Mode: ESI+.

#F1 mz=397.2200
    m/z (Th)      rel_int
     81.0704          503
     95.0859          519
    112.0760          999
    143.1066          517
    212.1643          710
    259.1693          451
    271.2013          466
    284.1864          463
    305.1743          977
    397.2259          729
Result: Small ions: 112.0760 C6H10NO+, 95.0859 C7H11+, 81.0704 C6H9+. Retention time: 227 s.

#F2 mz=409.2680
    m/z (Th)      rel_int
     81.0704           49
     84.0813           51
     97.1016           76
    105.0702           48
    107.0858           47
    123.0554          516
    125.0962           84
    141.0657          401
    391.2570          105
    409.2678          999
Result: Candidate ion formulas, none certain: C22H37N2O5+ 0.66. If C22H37N2O5+: main product ions: 141.0657 C6H9N2O2+, 125.0962 C8H13O+, 123.0554 C6H7N2O+, 107.0858 C8H11+, 105.0702 C8H9+, 97.1016 C7H13+, 84.0813 C5H10N+, 81.0704 C6H9+. Retention time: 227 s.

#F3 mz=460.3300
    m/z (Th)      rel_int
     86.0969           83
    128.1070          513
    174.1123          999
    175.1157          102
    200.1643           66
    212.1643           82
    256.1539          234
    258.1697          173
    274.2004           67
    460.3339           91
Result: Small ions: 128.1070 C7H14NO+, 86.0969 C5H12N+. Retention time: 228 s.

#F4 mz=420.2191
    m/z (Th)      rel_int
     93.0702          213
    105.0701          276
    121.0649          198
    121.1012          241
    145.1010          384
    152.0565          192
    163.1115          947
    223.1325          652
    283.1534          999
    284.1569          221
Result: Small ions: 145.1010 C11H13+, 121.0649 C8H9O+, 105.0701 C8H9+, 93.0702 C7H9+. Retention time: 228 s.

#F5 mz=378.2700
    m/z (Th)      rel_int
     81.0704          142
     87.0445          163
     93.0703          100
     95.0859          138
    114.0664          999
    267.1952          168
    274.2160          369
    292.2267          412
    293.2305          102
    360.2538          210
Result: Small ions: 114.0664 C4H8N3O+, 95.0859 C7H11+, 93.0703 C7H9+, 87.0445 C4H7O2+, 81.0704 C6H9+. Retention time: 229 s.

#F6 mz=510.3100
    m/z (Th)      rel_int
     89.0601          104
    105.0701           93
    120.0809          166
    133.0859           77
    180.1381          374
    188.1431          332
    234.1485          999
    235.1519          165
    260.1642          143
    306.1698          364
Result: Small ions: 120.0809 C8H10N+, 105.0701 C8H9+, 89.0601 C4H9O2+. Often a marker: 120.0809 (phenylalanine immonium); isomers are possible. Retention time: 229 s.

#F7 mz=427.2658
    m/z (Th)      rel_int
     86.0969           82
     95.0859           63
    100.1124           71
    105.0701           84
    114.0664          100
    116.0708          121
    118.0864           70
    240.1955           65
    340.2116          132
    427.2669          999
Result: Small ions: 118.0864 C5H12NO2+, 116.0708 C5H10NO2+, 114.0664 C4H8N3O+, 105.0701 C8H9+, 100.1124 C6H14N+, 95.0859 C7H11+, 86.0969 C5H12N+. Often a marker: 86.0969 (leucine or isoleucine immonium); isomers are possible. Candidate ion formulas, none certain: C19H35N6O5+ 0.11. Retention time: 229 s.

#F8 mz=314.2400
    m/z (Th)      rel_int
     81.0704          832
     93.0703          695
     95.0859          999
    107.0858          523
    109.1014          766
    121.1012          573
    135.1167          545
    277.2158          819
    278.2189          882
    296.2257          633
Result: Neutral losses: 2 H2O to 278.2189. Small ions: 109.1014 C8H13+, 107.0858 C8H11+, 95.0859 C7H11+, 93.0703 C7H9+, 81.0704 C6H9+. Retention time: 230 s.

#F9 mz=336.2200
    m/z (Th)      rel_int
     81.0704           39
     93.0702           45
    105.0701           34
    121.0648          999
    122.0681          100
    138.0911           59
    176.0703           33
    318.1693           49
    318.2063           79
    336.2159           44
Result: Candidate ion formulas, none certain: C16H34NO4S+ 0.83. Top candidate: [M+H]+ of C16H33NO4S. If C16H34NO4S+: fragments: 138.0911 C8H12NO+, 121.0648 C8H9O+, 93.0702 C7H9+. Retention time: 230 s.

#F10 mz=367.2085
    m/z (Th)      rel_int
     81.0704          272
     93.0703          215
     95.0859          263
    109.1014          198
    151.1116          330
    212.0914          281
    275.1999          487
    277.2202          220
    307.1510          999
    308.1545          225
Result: Small ions: 109.1014 C8H13+, 95.0859 C7H11+, 93.0703 C7H9+, 81.0704 C6H9+. Retention time: 230 s.

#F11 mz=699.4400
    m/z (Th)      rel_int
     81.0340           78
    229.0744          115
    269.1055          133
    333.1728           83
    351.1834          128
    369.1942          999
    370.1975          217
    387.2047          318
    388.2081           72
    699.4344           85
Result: Small ions: 81.0340 C5H5O+. Retention time: 231 s.

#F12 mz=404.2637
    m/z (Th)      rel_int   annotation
     88.0397          779   C3H6NO2+
     97.1015          574     C7H13+
    102.0553          581   C4H8NO2+
    107.0858          280     C8H11+
    125.0961          634    C8H13O+
    189.1120          472   C9H17O4+
    208.1329          428 C12H18NO2+ (loss of C8H20O5)
    218.1383          457 C10H20NO4+ (loss of C10H18O3)
    226.1434          999 C12H20NO3+ (loss of C8H18O4)
    254.1382          322
Result: Tentative composition C20H38NO7+. Confidence 0.59. Retention time: 232 s.

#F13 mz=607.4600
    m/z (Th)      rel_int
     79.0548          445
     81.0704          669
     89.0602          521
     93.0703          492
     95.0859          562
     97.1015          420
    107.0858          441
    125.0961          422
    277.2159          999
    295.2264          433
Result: Small ions: 125.0961 C8H13O+, 107.0858 C8H11+, 97.1015 C7H13+, 95.0859 C7H11+, 93.0703 C7H9+, 89.0602 C4H9O2+, 81.0704 C6H9+, 79.0548 C6H7+. Often a marker: 89.0602 (polyethylene glycol unit); isomers are possible. Retention time: 232 s.

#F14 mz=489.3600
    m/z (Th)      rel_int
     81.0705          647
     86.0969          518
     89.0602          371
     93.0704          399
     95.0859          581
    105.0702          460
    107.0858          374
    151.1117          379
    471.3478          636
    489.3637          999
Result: Small ions: 107.0858 C8H11+, 105.0702 C8H9+, 95.0859 C7H11+, 93.0704 C7H9+, 89.0602 C4H9O2+, 86.0969 C5H12N+, 81.0705 C6H9+. Often a marker: 89.0602 (polyethylene glycol unit), 86.0969 (leucine or isoleucine immonium); isomers are possible. Retention time: 232 s.

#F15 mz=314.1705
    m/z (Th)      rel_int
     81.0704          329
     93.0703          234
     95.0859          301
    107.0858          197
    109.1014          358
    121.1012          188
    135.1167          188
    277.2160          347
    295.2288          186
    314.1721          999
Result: Small ions: 109.1014 C8H13+, 107.0858 C8H11+, 95.0859 C7H11+, 93.0703 C7H9+, 81.0704 C6H9+. Retention time: 233 s.

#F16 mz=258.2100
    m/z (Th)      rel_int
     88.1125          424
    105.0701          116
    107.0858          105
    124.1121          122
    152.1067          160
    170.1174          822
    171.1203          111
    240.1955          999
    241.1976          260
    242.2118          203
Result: No annotation. Retention time: 234 s.

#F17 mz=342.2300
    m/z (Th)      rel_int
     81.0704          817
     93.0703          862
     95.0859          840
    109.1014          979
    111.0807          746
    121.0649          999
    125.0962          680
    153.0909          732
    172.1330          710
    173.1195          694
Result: Small ions: 125.0962 C8H13O+, 121.0649 C8H9O+, 111.0807 C7H11O+, 109.1014 C8H13+, 95.0859 C7H11+, 93.0703 C7H9+, 81.0704 C6H9+. Retention time: 234 s.

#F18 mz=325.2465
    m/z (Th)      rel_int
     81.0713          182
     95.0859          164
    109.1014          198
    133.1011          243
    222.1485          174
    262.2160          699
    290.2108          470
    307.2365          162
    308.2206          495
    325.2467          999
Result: Neutral losses: NH3 to 308.2206, H2O to 307.2365, H2O + NH3 to 290.2108. Small ions: 109.1014 C8H13+, 95.0859 C7H11+. Retention time: 235 s.

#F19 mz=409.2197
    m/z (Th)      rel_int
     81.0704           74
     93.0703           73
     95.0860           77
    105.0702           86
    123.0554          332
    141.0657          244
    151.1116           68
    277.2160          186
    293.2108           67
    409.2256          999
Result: Small ions: 141.0657 C6H9N2O2+, 123.0554 C6H7N2O+, 105.0702 C8H9+, 95.0860 C7H11+, 93.0703 C7H9+, 81.0704 C6H9+. Retention time: 237 s.

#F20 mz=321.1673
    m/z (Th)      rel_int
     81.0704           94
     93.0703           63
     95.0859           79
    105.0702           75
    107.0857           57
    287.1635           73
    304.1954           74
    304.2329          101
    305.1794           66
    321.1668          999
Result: Small ions: 107.0857 C8H11+, 105.0702 C8H9+, 95.0859 C7H11+, 93.0703 C7H9+, 81.0704 C6H9+. Retention time: 237 s.

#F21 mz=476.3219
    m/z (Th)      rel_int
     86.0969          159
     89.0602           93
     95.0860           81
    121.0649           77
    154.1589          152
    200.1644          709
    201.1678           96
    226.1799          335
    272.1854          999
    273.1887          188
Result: Candidate ion formulas, none certain: C24H46NO8+ 0.64. If C24H46NO8+: assigned ions: 272.1854 C14H26NO4+, 226.1799 C13H24NO2+, 200.1644 C11H22NO2+, 154.1589 C10H20N+, 121.0649 C8H9O+, 95.0860 C7H11+, 89.0602 C4H9O2+. Retention time: 237 s.

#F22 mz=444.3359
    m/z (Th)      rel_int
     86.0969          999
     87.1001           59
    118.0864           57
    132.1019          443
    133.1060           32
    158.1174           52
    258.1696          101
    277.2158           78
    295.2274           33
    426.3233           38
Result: Small ions: 118.0864 C5H12NO2+, 86.0969 C5H12N+. Often a marker: 86.0969 (leucine or isoleucine immonium); isomers are possible. Retention time: 237 s.

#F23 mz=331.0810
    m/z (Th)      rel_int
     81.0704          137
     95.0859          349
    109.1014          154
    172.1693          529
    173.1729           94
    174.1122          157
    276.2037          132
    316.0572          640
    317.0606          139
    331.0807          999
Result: Small ions: 109.1014 C8H13+, 95.0859 C7H11+, 81.0704 C6H9+. Retention time: 238 s.

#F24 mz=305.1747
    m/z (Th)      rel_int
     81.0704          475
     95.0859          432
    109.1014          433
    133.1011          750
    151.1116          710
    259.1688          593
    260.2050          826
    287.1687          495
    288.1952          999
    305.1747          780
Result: Small ions: 133.1011 C10H13+, 109.1014 C8H13+, 95.0859 C7H11+, 81.0704 C6H9+. Retention time: 239 s.

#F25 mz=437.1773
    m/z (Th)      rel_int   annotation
     91.0547          270      C7H7+
    114.0664          349
    119.0857          367     C9H11+
    175.1115          351   C12H15O+
    235.1325          673  C14H19O3+
    317.1357          325 C16H22NaO5+ (loss of C4H8O4)
    377.1566          999 C18H26NaO7+ (loss of C2H4O2)
    378.1599          238
    379.1716          234 C18H28NaO7+ (loss of C2H2O2)
    437.1768          567 C20H30NaO9+ precursor
Result: Likely formula C20H30O9 ([M+Na]+, ion C20H30NaO9+). A better scan would help confirm this. Confidence 0.74. Retention time: 239 s.

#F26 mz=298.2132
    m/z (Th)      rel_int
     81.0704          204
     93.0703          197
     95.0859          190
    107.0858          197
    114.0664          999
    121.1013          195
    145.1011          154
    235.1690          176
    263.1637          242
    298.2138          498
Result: Small ions: 145.1011 C11H13+, 114.0664 C4H8N3O+, 107.0858 C8H11+, 95.0859 C7H11+, 93.0703 C7H9+, 81.0704 C6H9+. Retention time: 239 s.

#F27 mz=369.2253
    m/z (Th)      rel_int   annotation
     81.0704          702      C6H9+
     95.0859          644     C7H11+
    107.0858          596     C8H11+
    121.1013          637
    195.0991          765 C9H16NaO3+ (loss of C9H18O3)
    209.1147          835 C10H18NaO3+ (loss of C8H16O3)
    210.1486          582
    277.2206          682
    294.2424          650
    369.2260          999 C18H34NaO6+ precursor
Result: Tentative composition C18H34NaO6+. This ion alone may not settle the call. Confidence 0.65. Retention time: 240 s.

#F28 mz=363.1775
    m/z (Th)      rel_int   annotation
     79.0548          103      C6H7+
     81.0704          149      C6H9+
     93.0703          126      C7H9+
     95.0859          119     C7H11+
     99.0808           88    C6H11O+
    105.0702           88      C8H9+
    107.0858           97     C8H11+
    109.1014          101     C8H13+
    277.2162           81
    363.1774          999 C18H28NaO6+ precursor
Result: Tentative composition C18H28NaO6+. Confidence 0.59. Retention time: 240 s.

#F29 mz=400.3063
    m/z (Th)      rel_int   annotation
     86.0969          237    C5H12N+
    116.1071          195   C6H14NO+
    182.1902          254   C12H24N+
    214.1799          167 C12H24NO2+ (loss of C10H18O3)
    226.1798          445 C13H24NO2+ (loss of C9H18O3)
    228.1956          999 C13H26NO2+ (loss of C9H16O3)
    240.1954          195 C14H26NO2+ (loss of C8H16O3)
    272.1853          920 C14H26NO4+ (loss of C8H16O)
    273.1885          179
    286.2008          358 C15H28NO4+ (loss of C7H14O)
Result: Tentative composition C22H42NO5+. Confidence 0.86. Retention time: 240 s.

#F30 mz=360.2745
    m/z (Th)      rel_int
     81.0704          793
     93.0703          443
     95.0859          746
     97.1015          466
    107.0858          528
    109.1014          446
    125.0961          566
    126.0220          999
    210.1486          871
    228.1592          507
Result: Small ions: 125.0961 C8H13O+, 109.1014 C8H13+, 107.0858 C8H11+, 97.1015 C7H13+, 95.0859 C7H11+, 93.0703 C7H9+, 81.0704 C6H9+. Retention time: 241 s.

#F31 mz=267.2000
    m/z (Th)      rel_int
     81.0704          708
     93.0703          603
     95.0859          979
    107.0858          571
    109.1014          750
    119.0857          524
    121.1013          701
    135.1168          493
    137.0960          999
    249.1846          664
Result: No confident match or formula. Retention time: 242 s.

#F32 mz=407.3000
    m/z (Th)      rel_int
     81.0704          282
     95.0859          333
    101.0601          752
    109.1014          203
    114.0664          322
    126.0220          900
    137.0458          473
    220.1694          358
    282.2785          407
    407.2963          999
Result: Small ions: 114.0664 C4H8N3O+, 109.1014 C8H13+, 101.0601 C5H9O2+, 95.0859 C7H11+, 81.0704 C6H9+. Retention time: 242 s.

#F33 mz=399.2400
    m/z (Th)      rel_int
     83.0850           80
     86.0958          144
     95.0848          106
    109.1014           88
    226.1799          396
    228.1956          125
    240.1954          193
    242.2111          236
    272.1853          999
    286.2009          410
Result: Small ions: 109.1014 C8H13+, 86.0958 C5H12N+, 83.0850 C6H11+. Retention time: 243 s.

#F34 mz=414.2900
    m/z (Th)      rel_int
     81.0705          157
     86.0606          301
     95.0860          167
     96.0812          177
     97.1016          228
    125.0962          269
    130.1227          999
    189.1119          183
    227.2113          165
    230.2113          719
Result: Small ions: 130.1227 C7H16NO+, 125.0962 C8H13O+, 97.1016 C7H13+, 96.0812 C6H10N+, 95.0860 C7H11+, 86.0606 C4H8NO+, 81.0705 C6H9+. Retention time: 244 s.

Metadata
Organism or sample type: Homo sapiens
Mass spectrometer: Q Exactive
Preparation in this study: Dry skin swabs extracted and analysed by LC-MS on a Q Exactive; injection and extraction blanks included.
Clinical group: post rupture
Time: 18 days since placement
Material: skin swab, left hip (dry swab)
Data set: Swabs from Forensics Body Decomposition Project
